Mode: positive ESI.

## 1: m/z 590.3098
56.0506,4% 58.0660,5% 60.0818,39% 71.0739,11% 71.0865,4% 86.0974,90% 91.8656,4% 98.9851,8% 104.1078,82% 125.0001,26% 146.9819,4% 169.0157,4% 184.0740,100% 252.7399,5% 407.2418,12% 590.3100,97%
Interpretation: Ion formula probably C28H49NO10P+. Eluted at 336 s.
Assigned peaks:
- 56.0506 C3H6N+
- 58.0660 C3H8N+
- 60.0818 C3H10N+
- 71.0865 C5H11+
- 86.0974 C5H12N+
- 98.9851 H4O4P+
- 104.1078 C5H14NO+
- 125.0001 C2H6O4P+
- 184.0740 C5H15NO4P+
- 590.3100 C28H49NO10P+ precursor

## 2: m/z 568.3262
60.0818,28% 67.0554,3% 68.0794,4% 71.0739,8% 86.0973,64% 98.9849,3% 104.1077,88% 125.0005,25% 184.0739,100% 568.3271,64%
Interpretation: A weak lead: PC 18:1;O2, C26H50NO10P, [M+H]+. Eluted at 341 s.
Assigned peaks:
- 60.0818 C3H10N+
- 86.0973 C5H12N+
- 104.1077 C5H14NO+
- 125.0005 C2H6O4P+
- 184.0739 C5H15NO4P+
- 568.3271 C26H51NO10P+ precursor

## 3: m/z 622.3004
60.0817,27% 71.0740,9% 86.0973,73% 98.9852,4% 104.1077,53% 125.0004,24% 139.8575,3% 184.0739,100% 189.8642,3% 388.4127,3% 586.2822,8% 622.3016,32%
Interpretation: Small ions: 104.1077 C5H14NO+, 86.0973 C5H12N+, 60.0817 C3H10N+. Ranked ion formulas (unconfirmed): C33H45NNaO9+, score 0.40. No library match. Eluted at 336 s.

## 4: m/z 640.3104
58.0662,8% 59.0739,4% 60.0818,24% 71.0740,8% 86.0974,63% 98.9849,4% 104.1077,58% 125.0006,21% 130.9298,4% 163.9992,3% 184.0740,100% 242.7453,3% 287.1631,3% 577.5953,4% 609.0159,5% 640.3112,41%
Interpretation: Small ions: 104.1077 C5H14NO+, 86.0974 C5H12N+, 60.0818 C3H10N+, 58.0662 C3H8N+. Ranked ion formulas (unconfirmed): C33H47NNaO10+, score 0.37. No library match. Eluted at 351 s.

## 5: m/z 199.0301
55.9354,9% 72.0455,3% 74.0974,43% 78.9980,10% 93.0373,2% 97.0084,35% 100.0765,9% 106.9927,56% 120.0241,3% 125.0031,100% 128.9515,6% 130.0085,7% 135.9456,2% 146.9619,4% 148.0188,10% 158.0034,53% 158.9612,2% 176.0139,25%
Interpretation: Formula: undetermined. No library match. Eluted at 340 s.

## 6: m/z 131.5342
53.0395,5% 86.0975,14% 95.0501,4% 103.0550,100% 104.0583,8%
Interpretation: Formula: undetermined. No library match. Eluted at 332 s.

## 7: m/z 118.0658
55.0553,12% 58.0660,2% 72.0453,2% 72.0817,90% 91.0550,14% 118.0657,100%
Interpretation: Composition C8H8N+; not identified further. May be an in-source fragment. Eluted at 340 s.

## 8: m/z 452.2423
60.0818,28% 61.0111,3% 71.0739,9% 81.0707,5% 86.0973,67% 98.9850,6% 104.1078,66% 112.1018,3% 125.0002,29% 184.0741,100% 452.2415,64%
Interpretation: Ion formula probably C20H39NO8P+. Eluted at 330 s.
Assigned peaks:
- 60.0818 C3H10N+
- 81.0707 C6H9+
- 86.0973 C5H12N+
- 98.9850 H4O4P+
- 104.1078 C5H14NO+
- 125.0002 C2H6O4P+
- 184.0741 C5H15NO4P+
- 452.2415 C20H39NO8P+ precursor

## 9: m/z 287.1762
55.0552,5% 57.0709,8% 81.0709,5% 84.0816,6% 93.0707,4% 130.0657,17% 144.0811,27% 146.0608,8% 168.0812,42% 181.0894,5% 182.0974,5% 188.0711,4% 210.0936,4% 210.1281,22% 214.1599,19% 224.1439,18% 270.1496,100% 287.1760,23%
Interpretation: [M+H]+ of C17H22N2O2, probably CCCCCC1NC(C(=O)O)Cc2c1[nH]c1ccccc21. Eluted at 339 s.
Possible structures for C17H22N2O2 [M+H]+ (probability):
- CCCCCC1NC(C(=O)O)Cc2c1[nH]c1ccccc21 (70%)
- none of these (30%)
Assigned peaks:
- 55.0552 C4H7+
- 57.0709 C4H9+
- 81.0709 C6H9+
- 84.0816 C5H10N+
- 93.0707 C7H9+
- 130.0657 C9H8N+ indolylmethyl (quinolinium)
- 144.0811 C10H10N+
- 146.0608 C9H8NO+
- 168.0812 C12H10N+
- 182.0974 C13H12N+
- 214.1599 C15H20N+
- 270.1496 C17H20NO2+
- 287.1760 C17H23N2O2+ precursor

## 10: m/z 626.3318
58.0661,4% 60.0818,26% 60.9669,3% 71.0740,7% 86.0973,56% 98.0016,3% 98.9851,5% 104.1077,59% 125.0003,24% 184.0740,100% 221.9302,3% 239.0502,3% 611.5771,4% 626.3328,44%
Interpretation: Small ions: 104.1077 C5H14NO+, 86.0973 C5H12N+, 60.0818 C3H10N+. Ranked ion formulas (unconfirmed): C33H49NNaO9+, score 0.31. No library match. Eluted at 335 s.

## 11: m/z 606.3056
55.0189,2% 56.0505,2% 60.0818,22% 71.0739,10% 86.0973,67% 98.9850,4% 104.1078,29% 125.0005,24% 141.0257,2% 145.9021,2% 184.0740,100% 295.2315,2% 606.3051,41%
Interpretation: Ion formula probably C28H49NO11P+. Eluted at 330 s.
Assigned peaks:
- 60.0818 C3H10N+
- 86.0973 C5H12N+
- 104.1078 C5H14NO+
- 125.0005 C2H6O4P+
- 184.0740 C5H15NO4P+
- 606.3051 C28H49NO11P+ precursor

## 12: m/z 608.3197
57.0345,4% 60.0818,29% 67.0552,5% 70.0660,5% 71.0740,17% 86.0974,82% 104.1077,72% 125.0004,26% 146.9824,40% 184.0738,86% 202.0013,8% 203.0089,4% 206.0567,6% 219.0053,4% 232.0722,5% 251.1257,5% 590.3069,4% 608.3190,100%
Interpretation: Small ions: 104.1077 C5H14NO+, 86.0974 C5H12N+, 70.0660 C4H8N+, 67.0552 C5H7+, 60.0818 C3H10N+. Formula: undetermined. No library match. Eluted at 333 s.

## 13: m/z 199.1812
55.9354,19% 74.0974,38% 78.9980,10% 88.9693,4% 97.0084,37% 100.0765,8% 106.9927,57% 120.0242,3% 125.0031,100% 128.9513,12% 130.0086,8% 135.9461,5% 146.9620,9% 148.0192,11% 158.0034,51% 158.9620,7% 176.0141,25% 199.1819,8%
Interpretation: Ion formula probably C11H23N2O+. This scan alone may not settle the call. Some main peaks are unassigned, so the spectrum may be mixed. Eluted at 345 s.

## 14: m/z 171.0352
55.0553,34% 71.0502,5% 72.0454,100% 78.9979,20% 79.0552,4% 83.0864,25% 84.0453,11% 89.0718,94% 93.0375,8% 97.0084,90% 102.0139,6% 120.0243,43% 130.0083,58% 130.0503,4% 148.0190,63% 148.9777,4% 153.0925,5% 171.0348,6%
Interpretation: Small ions: 84.0453 C4H6NO+. Formula: undetermined. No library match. Eluted at 333 s.

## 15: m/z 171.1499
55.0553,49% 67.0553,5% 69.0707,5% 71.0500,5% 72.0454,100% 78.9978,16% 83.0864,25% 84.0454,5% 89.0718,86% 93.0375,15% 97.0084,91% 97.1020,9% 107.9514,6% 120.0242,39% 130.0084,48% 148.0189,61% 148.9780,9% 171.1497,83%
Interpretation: C9H19N2O+; most likely C9H18N2O as [M+H]+. No structure assigned. Eluted at 332 s.

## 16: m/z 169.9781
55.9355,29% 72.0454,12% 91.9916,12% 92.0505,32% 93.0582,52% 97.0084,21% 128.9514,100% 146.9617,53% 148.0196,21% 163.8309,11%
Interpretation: Likely inorganic or metal-containing ion. Eluted at 346 s.

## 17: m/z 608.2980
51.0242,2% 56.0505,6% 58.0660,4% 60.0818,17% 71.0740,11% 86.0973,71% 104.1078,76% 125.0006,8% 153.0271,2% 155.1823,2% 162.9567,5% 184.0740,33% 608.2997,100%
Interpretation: Small ions: 104.1078 C5H14NO+, 86.0973 C5H12N+, 60.0818 C3H10N+, 56.0505 C3H6N+. Ranked ion formulas (unconfirmed): C29H48NNaO9P+, score 0.12. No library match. Eluted at 328 s.

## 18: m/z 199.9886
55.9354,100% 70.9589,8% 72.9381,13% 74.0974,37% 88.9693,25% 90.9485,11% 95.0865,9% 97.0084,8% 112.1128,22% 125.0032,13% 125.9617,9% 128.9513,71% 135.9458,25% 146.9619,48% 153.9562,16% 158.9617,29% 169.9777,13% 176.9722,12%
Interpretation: Likely inorganic or metal-containing ion. Eluted at 344 s.

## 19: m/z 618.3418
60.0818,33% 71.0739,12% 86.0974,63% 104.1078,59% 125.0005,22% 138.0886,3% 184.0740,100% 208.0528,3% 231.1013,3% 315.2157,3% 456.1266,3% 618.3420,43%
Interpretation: Ion formula probably C28H54NNaO10P+. Another ion of the same compound would help confirm this. Eluted at 341 s.
Assigned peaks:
- 60.0818 C3H10N+
- 86.0974 C5H12N+
- 104.1078 C5H14NO+
- 618.3420 C28H54NNaO10P+ precursor

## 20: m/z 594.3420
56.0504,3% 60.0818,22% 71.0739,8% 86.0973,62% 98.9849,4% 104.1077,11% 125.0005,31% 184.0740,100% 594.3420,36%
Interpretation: Ranked ion formulas (unconfirmed): C28H53NO10P+, score 0.63; C33H49NNaO7+, score 0.33. If right, neutral C28H52NO10P, [M+H]+. Assuming C28H53NO10P+: main product ions: 184.0740 C5H15NO4P+, 125.0005 C2H6O4P+, 104.1077 C5H14NO+, 98.9849 H4O4P+, 86.0973 C5H12N+, 60.0818 C3H10N+. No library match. Eluted at 337 s.

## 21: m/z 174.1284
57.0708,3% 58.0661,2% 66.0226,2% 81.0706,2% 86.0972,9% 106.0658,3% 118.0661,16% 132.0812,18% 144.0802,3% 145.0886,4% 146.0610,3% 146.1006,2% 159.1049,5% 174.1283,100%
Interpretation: [M+H]+ of C12H15N, probably 2,2,4-Trimethyl-1,2-dihydroquinoline, CC1=CC(C)(C)Nc2ccccc21. Eluted at 340 s.
Possible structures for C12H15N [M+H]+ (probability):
- 2,2,4-Trimethyl-1,2-dihydroquinoline, CC1=CC(C)(C)Nc2ccccc21 (80%)
- none of these (20%)
Assigned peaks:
- 57.0708 C4H9+
- 58.0661 C3H8N+
- 81.0706 C6H9+
- 86.0972 C5H12N+
- 106.0658 C7H8N+
- 118.0661 C8H8N+
- 132.0812 C9H10N+
- 159.1049 C11H13N+•
- 174.1283 C12H16N+ precursor

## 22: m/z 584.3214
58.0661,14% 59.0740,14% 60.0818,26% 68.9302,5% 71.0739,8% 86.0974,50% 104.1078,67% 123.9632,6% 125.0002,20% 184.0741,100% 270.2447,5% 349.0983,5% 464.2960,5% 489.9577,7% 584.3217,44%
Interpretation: Small ions: 104.1078 C5H14NO+, 86.0974 C5H12N+, 60.0818 C3H10N+, 58.0661 C3H8N+. Ranked ion formulas (unconfirmed): C31H47NNaO8+, score 0.41. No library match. Eluted at 350 s.

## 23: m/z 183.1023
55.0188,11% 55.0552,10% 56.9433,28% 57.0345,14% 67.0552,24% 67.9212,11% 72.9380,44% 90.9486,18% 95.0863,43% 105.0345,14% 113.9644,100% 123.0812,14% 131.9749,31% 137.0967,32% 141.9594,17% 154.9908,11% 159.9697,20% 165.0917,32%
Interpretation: Ion formula probably C10H15O3+. Some main peaks are unassigned, so the spectrum may be mixed. Eluted at 338 s.

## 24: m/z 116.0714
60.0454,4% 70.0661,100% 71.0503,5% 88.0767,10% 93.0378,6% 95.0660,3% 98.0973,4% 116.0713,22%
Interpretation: [M+H]+ of C5H9NO2, probably Proline, O=C(O)C1CCCN1. Eluted at 349 s.
Possible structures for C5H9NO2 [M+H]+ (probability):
- Proline, O=C(O)C1CCCN1 (72%)
- none of these (28%)
Assigned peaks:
- 70.0661 C4H8N+ pyrrolinium (proline/pyrrolidine immonium)
- 71.0503 C4H7O+
- 88.0767 C4H10NO+
- 116.0713 C5H10NO2+ precursor

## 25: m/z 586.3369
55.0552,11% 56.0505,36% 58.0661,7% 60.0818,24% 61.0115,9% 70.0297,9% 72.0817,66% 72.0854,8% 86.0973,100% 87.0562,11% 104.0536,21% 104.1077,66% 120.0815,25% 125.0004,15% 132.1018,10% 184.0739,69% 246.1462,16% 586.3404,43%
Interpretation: Ion formula probably C26H53NO11P+. Another ion of the same compound would help confirm this. Eluted at 343 s.
Assigned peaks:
- 55.0552 C4H7+
- 56.0505 C3H6N+
- 58.0661 C3H8N+
- 60.0818 C3H10N+
- 70.0297 C3H4NO+
- 72.0817 C4H10N+
- 86.0973 C5H12N+
- 104.1077 C5H14NO+
- 120.0815 C8H10N+
- 125.0004 C2H6O4P+
- 184.0739 C5H15NO4P+
- 586.3404 C26H53NO11P+ precursor

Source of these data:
Species: Mus musculus domesticus
Mass spectrometer: Q Exactive
Sample: material: serum
Data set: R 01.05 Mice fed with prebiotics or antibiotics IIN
